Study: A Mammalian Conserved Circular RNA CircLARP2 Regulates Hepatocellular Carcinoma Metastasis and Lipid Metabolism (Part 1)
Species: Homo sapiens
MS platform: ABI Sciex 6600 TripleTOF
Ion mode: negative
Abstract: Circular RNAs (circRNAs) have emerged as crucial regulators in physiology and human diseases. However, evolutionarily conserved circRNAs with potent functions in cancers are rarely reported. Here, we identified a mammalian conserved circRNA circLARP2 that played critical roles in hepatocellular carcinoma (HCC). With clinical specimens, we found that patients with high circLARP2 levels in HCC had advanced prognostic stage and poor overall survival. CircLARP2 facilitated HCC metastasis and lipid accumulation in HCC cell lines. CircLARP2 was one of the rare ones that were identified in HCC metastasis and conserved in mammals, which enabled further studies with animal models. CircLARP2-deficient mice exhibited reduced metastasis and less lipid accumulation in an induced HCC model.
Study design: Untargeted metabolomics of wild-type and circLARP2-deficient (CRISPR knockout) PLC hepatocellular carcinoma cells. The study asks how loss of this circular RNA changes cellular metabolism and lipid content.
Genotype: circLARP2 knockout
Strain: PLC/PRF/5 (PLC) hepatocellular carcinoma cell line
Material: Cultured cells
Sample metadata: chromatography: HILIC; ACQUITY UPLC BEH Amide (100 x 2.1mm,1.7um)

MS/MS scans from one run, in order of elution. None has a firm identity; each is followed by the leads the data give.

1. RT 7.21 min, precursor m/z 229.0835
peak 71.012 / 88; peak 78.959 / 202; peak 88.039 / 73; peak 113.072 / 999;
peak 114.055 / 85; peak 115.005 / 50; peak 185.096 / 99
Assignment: Likely H-Pro-Asp-OH, O=C(O)CC(NC(=O)C1CCCN1)C(=O)O or a close isomer (C9H14N2O5, [M-H]-). Confidence 0.75.
Chance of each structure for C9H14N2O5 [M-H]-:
  75% H-Pro-Asp-OH, O=C(O)CC(NC(=O)C1CCCN1)C(=O)O
  25% none of these
Annotated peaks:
  115.005 = C4H3O4-
  114.055 = C5H8NO2-
  113.072 = C5H9N2O-

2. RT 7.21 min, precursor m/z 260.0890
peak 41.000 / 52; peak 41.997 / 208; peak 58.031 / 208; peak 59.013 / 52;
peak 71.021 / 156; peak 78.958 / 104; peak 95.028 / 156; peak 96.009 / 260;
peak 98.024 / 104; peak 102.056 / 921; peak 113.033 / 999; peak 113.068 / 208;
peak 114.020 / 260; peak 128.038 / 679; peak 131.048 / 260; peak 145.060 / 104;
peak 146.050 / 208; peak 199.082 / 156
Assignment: Ion formula C9H14N3O6-; adduct and structure open. Confidence 1.00.
Annotated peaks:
  114.020 = C4H4NO3-
  102.056 = C4H8NO2-
  98.024 = C4H4NO2-
  96.009 = C4H2NO2-
  59.013 = C2H3O2-
  41.997 = CNO-

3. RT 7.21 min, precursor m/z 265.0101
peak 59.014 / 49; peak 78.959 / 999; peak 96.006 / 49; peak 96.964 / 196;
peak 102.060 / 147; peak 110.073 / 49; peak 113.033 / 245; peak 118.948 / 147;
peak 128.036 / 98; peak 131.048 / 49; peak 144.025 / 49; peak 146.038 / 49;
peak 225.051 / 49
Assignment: C6H11NaO8P-; most likely C6H13O8P as [M+Na-2H]-. No structure assigned. This ion alone may not settle the call. Confidence 0.87.
Annotated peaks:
  78.959 = O3P-
  59.014 = C2H3O2-

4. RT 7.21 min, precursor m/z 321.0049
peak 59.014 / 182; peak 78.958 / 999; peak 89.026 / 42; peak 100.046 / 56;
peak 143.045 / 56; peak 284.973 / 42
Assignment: Small ions: 59.014 C2H3O2-. Formula: undetermined. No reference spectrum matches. The spectrum may be mixed.

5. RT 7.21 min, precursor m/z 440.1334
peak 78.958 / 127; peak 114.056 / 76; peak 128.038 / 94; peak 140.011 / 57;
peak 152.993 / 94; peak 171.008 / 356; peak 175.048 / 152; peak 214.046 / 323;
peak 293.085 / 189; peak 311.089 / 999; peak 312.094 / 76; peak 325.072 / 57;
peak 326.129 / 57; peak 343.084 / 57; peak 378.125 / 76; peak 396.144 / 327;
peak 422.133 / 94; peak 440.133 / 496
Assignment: [M-H]- of C19H19N7O6; best candidate, uncertain: folic acid, Nc1nc(=O)c2nc(CNc3ccc(C(=O)NC(CCC(=O)O)C(=O)O)cc3)cnc2[nH]1. Confidence 0.58.
Chance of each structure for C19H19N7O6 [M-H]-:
  58% folic acid, Nc1nc(=O)c2nc(CNc3ccc(C(=O)NC(CCC(=O)O)C(=O)O)cc3)cnc2[nH]1
  4% Nc1nc2nc(CNc3ccc(C(=O)NC(CCC(=O)O)C(=O)O)cc3)cnc2c(=O)[nH]1
  3% Nc1nc2ncc(CNc3ccc(C(=O)OC(=O)C(N)CCC(=O)O)cc3)nc2c(=O)[nH]1
  35% none of these
Annotated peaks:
  440.133 = C19H18N7O6- (precursor)
  396.144 = C18H18N7O4- (CO2 lost)
  311.089 = C14H11N6O3-
  214.046 = C7H8N3O5-
  140.011 = C4H2N3O3-
  114.056 = C5H8NO2-

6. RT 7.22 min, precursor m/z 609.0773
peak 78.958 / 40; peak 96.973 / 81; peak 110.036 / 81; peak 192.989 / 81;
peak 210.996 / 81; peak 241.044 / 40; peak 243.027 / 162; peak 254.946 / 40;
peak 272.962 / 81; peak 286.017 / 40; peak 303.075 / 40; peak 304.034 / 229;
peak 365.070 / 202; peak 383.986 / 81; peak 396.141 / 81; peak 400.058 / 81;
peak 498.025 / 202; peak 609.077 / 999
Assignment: Tentative composition C18H23N6O14P2-. Confidence 0.58.
Annotated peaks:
  609.077 = C18H23N6O14P2- (precursor)
  110.036 = C4H4N3O-
  78.958 = O3P-

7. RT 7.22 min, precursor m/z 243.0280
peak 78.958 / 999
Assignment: C6H12O8P-; most likely C6H13O8P as [M-H]-. No structure assigned. Confidence 0.93.
Annotated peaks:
  78.958 = O3P-

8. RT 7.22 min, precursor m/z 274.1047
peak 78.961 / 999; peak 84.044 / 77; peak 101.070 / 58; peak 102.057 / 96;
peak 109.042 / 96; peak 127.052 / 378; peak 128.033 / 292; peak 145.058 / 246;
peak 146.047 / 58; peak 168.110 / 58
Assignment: Tentative composition C10H16N3O6-. Some main peaks are unassigned, so the spectrum may be mixed.

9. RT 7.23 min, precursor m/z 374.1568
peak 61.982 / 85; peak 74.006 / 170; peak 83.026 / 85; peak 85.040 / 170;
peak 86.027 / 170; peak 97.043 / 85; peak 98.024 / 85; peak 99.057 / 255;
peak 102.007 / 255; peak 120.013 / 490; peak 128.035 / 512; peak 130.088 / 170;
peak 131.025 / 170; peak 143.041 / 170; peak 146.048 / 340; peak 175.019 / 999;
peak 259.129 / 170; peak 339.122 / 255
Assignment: Small ions: 99.057 C4H7N2O-, 85.040 C3H5N2O-, 83.026 C3H3N2O-. Formula: undetermined. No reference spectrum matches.

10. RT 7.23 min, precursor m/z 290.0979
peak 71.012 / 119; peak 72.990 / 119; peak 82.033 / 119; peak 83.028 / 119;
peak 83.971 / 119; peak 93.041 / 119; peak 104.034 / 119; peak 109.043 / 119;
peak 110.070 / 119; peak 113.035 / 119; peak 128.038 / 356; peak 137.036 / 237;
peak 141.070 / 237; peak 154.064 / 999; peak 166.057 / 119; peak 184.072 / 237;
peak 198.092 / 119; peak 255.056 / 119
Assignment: Small ions: 113.035 C4H5N2O2-, 104.034 C3H6NO3-. Formula: undetermined. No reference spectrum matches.

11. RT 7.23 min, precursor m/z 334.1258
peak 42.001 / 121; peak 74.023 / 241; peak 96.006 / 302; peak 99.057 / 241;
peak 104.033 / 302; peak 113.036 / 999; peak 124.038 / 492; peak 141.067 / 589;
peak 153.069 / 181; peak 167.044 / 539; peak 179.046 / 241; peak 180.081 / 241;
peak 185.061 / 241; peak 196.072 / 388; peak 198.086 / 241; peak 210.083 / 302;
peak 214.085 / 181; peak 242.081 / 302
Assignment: Tentative composition C12H20N3O8-. This ion alone may not settle the call. Confidence 0.67.
Annotated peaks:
  196.072 = C8H10N3O3-
  179.046 = C8H7N2O3-
  141.067 = C6H9N2O2-
  113.036 = C4H5N2O2-
  99.057 = C4H7N2O-
  74.023 = C2H4NO2-

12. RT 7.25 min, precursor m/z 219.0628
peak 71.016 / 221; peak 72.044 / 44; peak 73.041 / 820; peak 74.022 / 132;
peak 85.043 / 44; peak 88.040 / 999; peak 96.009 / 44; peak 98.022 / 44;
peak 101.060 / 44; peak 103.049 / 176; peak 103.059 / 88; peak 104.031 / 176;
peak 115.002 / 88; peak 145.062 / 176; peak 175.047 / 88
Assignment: Losses from the precursor: C2H2O3 to 145.062. Small ions: 88.040 C3H6NO2-, 73.041 C2H5N2O-. Ranked ion formulas (unconfirmed): C7H11N2O6- 0.27. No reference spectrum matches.

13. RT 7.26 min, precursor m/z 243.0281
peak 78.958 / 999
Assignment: C6H12O8P-; most likely C6H13O8P as [M-H]-. No structure assigned. Confidence 0.84.
Chance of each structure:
  9% beta-fucose 1-phosphate, CC1OC(OP(=O)(O)O)C(O)C(O)C1O as [M-H]-
  6% Sorbitol-6-phosphate, O=P(O)(O)OCC(O)C(O)C(O)C(O)CO as [M-H-H2O]-
  4% COC1C(COP(=O)(O)O)OC(O)C1O as [M-H]-
  4% COC1OC(COP(=O)(O)O)C(O)C1O as [M-H]-
  77% none of these
Annotated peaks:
  78.958 = O3P-

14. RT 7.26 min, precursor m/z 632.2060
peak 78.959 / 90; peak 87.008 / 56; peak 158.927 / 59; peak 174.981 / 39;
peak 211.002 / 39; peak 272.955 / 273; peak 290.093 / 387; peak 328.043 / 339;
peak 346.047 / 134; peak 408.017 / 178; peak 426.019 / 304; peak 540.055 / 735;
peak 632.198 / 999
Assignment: C23H38NO19-; most likely C23H39NO19 as [M-H]-. No structure assigned.

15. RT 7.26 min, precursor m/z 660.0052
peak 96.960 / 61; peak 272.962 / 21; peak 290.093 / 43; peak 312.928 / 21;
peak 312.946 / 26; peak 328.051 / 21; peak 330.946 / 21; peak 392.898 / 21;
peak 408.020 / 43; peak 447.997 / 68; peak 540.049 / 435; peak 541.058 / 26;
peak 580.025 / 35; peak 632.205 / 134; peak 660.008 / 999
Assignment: Tentative composition C15H21N5NaO17P2S-. This ion alone may not settle the call.

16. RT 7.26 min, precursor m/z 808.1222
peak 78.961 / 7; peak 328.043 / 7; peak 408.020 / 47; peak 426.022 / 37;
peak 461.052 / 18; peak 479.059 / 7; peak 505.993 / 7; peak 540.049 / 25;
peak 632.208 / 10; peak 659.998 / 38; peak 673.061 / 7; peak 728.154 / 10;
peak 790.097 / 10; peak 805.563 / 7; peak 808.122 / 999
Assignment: Likely Acetyl-CoA, CC(=O)SCCNC(=O)CCNC(=O)C(O)C(C)(C)COP(=O)(O)OP(=O)(O)OCC1OC(n2cnc3c(N)ncnc32)C(O)C1OP(=O)(O)O (C23H38N7O17P3S, [M-H]-). Confidence 0.83.
Chance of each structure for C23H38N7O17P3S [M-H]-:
  83% Acetyl-CoA, CC(=O)SCCNC(=O)CCNC(=O)C(O)C(C)(C)COP(=O)(O)OP(=O)(O)OCC1OC(n2cnc3c(N)ncnc32)C(O)C1OP(=O)(O)O
  5% CC(=O)SCCNC(=O)CCNC(=O)C(O)C(C)(C)COP(=O)(O)OP(=O)(O)OCC1OC(n2cnc3c(N)ncnc32)C(OP(=O)(O)O)C1O
  12% none of these
Annotated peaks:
  808.122 = C23H37N7O17P3S- (precursor)
  728.154 = C23H36N7O14P2S- (HPO3 lost)

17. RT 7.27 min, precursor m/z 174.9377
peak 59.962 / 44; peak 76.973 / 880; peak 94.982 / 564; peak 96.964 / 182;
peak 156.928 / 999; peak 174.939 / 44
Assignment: Reads as inorganic or metal-containing ion. Confidence 0.80.

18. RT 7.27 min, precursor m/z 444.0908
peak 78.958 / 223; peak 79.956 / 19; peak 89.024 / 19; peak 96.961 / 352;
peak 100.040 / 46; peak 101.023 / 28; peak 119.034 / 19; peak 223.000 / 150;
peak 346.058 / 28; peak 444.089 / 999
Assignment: Reads as inorganic or metal-containing ion. A better scan would help confirm this. Confidence 0.78.

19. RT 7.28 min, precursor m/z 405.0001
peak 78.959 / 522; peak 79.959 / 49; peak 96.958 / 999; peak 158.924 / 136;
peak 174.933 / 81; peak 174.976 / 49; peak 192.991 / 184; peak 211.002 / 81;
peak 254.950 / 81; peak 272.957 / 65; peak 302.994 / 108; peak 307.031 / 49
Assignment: Reads as inorganic or metal-containing ion. Confidence 0.80.

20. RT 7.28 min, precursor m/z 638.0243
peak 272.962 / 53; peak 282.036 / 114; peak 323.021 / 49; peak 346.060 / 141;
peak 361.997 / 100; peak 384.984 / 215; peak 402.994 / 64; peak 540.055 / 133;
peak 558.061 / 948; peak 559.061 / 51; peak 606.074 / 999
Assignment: Tentative composition C15H22N5O17P2S-. A better scan would help confirm this.

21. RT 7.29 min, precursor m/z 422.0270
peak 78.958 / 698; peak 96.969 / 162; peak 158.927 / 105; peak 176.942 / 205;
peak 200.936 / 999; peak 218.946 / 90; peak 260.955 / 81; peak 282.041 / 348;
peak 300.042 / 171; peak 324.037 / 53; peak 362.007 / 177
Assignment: Reads as inorganic or metal-containing ion. Confidence 0.80.

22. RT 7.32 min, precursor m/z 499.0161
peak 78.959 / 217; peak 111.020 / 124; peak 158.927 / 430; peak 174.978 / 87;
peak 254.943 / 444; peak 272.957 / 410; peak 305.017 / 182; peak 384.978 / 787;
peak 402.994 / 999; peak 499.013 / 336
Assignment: Reads as inorganic or metal-containing ion. Confidence 0.80.

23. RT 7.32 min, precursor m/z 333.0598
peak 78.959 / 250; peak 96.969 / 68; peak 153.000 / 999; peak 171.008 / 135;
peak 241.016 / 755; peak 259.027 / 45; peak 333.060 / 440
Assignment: Losses from the precursor: C6H10O5 to 171.008. Ranked ion formulas (unconfirmed): C10H14N4O7P- 0.12. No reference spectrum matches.

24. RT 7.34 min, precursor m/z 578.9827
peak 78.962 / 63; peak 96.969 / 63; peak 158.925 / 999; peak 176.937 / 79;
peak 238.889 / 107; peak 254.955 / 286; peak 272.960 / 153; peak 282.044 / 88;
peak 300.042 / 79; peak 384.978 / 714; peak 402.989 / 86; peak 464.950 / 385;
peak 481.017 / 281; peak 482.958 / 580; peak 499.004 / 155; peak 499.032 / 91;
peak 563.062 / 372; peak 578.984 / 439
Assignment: Reads as inorganic or metal-containing ion. A better scan would help confirm this. Confidence 0.78.

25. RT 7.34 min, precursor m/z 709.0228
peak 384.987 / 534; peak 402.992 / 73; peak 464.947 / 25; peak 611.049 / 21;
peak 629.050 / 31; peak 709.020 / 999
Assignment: C18H24N4O20P3-; most likely C18H25N4O20P3 as [M-H]-. No structure assigned. Confidence 0.83.
Chance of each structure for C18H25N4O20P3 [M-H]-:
  28% O=c1ccn(C2OC(COP(=O)(O)OP(=O)(O)OP(=O)(O)OCC3OC(n4ccc(=O)[nH]c4=O)C(O)C3O)C(O)C2O)c(=O)[nH]1
  15% O=c1ccn(C2OC(COP(=O)(O)OC3C(COP(=O)(O)O)OC(n4ccc(=O)[nH]c4=O)C3O)C(OP(=O)(O)O)C2O)c(=O)[nH]1
  10% O=c1ccn(C2OC(COP(=O)(OCC3OC(n4ccc(=O)[nH]c4=O)C(O)C3O)OP(=O)(O)OP(=O)(O)O)C(O)C2O)c(=O)[nH]1
  6% O=c1ccn(C2OC(COP(=O)(O)OC3C(CO)OC(n4ccc(=O)[nH]c4=O)C3OP(=O)(O)OP(=O)(O)O)C(O)C2O)c(=O)[nH]1
  4% O=c1ccn(C2OC(COP(=O)(O)OP(=O)(O)OC3C(COP(=O)(O)O)OC(n4ccc(=O)[nH]c4=O)C3O)C(O)C2O)c(=O)[nH]1 (in silico)
  37% none of these
Annotated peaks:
  709.020 = C18H24N4O20P3- (precursor)
  629.050 = C18H23N4O17P2- (HPO3 lost)
